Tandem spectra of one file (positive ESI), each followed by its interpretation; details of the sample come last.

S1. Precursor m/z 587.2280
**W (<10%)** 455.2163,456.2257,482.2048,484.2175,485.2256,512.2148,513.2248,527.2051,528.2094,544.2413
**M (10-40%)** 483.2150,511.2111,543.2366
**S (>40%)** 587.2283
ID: Neutral losses: CO2 to 543.2366, C2H4O2 to 527.2051. Formula: undetermined. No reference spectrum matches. Retention 459 s.

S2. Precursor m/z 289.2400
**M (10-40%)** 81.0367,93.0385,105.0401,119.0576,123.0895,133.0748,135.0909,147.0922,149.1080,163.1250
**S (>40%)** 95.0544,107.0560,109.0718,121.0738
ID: Low-mass fragments fit 147.0922 C9H11N2+. Formula: undetermined. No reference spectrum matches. Retention 460 s.

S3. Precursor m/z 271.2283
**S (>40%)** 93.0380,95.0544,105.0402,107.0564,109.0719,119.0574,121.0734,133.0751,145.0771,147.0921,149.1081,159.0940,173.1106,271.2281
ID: Formula: undetermined. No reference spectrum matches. Retention 460 s.

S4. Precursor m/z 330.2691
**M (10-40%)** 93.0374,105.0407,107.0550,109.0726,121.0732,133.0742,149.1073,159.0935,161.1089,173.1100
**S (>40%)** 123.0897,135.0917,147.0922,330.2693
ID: Formula: undetermined. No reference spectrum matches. Retention 460 s.

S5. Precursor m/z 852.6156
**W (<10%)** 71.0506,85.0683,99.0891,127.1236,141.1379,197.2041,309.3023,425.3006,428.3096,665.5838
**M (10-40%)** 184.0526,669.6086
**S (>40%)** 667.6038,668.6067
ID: Ion formula probably C48H87NO9P+. Retention 473 s.
Annotated peaks: 665.5838 = C38H82O6P+; 667.6038 = C45H79O3+

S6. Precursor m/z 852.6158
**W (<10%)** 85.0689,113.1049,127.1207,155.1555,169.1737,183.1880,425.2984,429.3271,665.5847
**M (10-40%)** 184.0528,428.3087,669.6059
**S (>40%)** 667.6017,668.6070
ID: Ion formula probably C48H87NO9P+. Retention 475 s.
Annotated peaks: 667.6017 = C45H79O3+

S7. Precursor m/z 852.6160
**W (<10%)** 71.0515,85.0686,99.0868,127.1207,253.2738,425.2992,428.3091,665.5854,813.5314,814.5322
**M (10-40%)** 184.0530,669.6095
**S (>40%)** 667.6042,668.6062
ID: Ion formula probably C48H87NO9P+. Retention 477 s.
Annotated peaks: 667.6042 = C45H79O3+

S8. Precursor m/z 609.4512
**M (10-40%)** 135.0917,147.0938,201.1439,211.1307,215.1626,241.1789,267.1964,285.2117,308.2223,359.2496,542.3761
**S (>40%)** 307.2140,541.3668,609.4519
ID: Low-mass fragments fit 135.0917 C8H11N2+. Formula: undetermined. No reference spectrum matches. Retention 480 s.

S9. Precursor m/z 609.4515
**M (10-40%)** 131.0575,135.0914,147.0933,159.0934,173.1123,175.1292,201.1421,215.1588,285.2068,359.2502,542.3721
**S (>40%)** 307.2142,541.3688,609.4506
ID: Low-mass fragments fit 135.0914 C8H11N2+. Formula: undetermined. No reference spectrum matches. Retention 481 s.

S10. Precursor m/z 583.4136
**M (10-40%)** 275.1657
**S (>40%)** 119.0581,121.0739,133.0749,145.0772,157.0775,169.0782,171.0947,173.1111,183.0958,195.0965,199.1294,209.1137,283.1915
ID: Formula: undetermined. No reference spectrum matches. Retention 490 s.

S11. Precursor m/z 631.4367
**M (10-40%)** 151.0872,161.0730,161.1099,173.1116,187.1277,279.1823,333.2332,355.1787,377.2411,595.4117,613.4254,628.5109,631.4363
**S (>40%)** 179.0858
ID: Neutral losses: H2O to 613.4254. Low-mass fragments fit 151.0872 C8H11N2O+. Formula: undetermined. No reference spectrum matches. Retention 491 s.

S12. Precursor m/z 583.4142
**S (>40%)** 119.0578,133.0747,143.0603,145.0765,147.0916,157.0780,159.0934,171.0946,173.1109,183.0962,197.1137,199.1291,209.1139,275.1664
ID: Low-mass fragments fit 147.0916 C9H11N2+, 145.0765 C9H9N2+, 143.0603 C9H7N2+. Formula: undetermined. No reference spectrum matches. Retention 494 s.

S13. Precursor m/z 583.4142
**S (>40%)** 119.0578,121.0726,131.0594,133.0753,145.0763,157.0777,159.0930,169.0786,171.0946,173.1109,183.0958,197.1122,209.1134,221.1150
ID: Low-mass fragments fit 145.0763 C9H9N2+. Formula: undetermined. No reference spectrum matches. Retention 507 s.

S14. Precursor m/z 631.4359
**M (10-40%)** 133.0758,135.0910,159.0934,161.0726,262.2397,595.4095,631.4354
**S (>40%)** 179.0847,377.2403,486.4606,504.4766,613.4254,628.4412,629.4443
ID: Neutral losses: H2O to 613.4254. Low-mass fragments fit 133.0758 C8H9N2+. Formula: undetermined. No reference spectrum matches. Retention 507 s.

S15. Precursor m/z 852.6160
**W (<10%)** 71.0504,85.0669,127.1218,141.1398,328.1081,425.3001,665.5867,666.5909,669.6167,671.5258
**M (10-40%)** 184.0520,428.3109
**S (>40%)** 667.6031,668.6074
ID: Ion formula probably C48H87NO9P+. Retention 509 s.
Annotated peaks: 667.6031 = C45H79O3+; 669.6167 = C45H81O3+; 671.5258 = C42H71O6+

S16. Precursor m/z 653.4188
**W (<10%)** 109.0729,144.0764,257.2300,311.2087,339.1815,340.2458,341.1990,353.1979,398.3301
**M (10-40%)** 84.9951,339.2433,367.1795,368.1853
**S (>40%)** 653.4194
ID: Low-mass fragments fit 144.0764 C5H10N3O2+. Formula: undetermined. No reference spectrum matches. Retention 509 s.

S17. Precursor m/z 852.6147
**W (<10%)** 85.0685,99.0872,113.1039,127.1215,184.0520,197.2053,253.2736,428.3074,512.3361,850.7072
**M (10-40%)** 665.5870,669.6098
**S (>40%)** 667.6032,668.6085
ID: Ion formula probably C48H87NO9P+. Retention 510 s.
Annotated peaks: 665.5870 = C45H77O3+; 667.6032 = C45H79O3+; 668.6085 = C41H83NO3P+

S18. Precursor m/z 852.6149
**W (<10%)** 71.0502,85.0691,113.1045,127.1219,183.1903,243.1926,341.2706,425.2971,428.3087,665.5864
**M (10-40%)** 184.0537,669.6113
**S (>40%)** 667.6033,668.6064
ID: Ion formula probably C48H87NO9P+. Retention 513 s.
Annotated peaks: 667.6033 = C45H79O3+

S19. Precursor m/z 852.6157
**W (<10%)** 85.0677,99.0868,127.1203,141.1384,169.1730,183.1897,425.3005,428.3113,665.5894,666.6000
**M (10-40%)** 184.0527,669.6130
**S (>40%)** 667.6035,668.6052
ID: Ion formula probably C48H87NO9P+. Retention 515 s.
Annotated peaks: 667.6035 = C45H79O3+

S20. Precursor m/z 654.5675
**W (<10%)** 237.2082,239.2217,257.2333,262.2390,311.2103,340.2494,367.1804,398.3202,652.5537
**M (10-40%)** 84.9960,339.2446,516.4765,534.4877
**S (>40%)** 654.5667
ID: Formula: undetermined. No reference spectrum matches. Retention 518 s.

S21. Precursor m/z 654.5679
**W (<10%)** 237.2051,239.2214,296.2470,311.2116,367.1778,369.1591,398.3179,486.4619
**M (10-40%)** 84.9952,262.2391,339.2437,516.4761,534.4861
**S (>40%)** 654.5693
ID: Formula: undetermined. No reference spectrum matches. Retention 520 s.

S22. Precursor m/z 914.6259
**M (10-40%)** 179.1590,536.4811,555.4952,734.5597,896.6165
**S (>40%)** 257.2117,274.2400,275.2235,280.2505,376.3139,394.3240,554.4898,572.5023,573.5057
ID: Neutral losses: C6H12O6 to 734.5597. Formula: undetermined. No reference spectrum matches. Retention 524 s.

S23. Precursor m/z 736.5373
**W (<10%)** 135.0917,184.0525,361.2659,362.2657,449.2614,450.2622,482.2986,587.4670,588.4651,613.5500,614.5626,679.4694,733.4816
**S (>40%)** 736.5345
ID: Ion formula probably C40H75NNaO9+. This ion alone may not settle the call. Retention 542 s.

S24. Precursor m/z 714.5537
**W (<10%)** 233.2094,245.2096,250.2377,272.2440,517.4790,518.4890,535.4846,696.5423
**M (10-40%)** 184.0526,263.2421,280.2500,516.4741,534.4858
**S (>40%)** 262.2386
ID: Probably HexCer 34:2;O3, C40H75NO9, as [M+H]+. Retention 543 s.
Annotated peaks: 184.0526 = C12H8O2+•; 262.2386 = C14H32NO3+; 696.5423 = C40H74NO8+ (H2O lost)

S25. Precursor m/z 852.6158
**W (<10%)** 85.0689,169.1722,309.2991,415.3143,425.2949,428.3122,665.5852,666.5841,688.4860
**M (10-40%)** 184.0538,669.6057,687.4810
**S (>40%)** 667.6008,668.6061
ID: Ion formula probably C48H87NO9P+. Retention 546 s.
Annotated peaks: 428.3122 = C20H47NO6P+; 666.5841 = C44H76NO3+; 667.6008 = C45H79O3+

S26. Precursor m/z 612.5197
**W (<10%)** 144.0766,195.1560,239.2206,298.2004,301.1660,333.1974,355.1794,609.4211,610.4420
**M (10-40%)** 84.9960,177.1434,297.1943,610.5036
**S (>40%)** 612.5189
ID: Low-mass fragments fit 144.0766 C5H10N3O2+. Formula: undetermined. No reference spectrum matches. Retention 548 s.

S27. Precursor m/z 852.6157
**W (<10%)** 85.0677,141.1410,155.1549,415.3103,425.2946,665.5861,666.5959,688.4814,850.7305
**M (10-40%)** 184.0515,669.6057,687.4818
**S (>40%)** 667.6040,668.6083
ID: Ion formula probably C48H87NO9P+. Retention 548 s.
Annotated peaks: 666.5959 = C41H81NO3P+; 667.6040 = C45H79O3+; 668.6083 = C41H83NO3P+

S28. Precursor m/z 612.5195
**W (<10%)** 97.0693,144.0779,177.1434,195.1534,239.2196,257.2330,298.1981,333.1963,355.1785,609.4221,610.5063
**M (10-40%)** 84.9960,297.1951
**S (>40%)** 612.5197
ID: Formula: undetermined. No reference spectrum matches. Retention 551 s.

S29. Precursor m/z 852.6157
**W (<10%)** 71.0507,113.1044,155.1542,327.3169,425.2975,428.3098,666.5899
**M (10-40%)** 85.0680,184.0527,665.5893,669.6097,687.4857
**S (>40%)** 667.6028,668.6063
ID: Ion formula probably C48H87NO9P+. Retention 551 s.
Annotated peaks: 665.5893 = C45H77O3+; 667.6028 = C45H79O3+

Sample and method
Organism: Sarcophyton glaucum
Acquired on: maXis
Preparation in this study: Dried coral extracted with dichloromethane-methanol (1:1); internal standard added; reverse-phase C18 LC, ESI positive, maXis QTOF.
Method: C18 reverse phase, ESI positive, maXis
Extract: dichloromethane-methanol (1:1)
Material: soft coral tissue, dried
Genotype: clade F
Latitude and longitude as deposited: 7.54 N, 134.47 E
Dataset: Sarcophyton coral samples from Palau
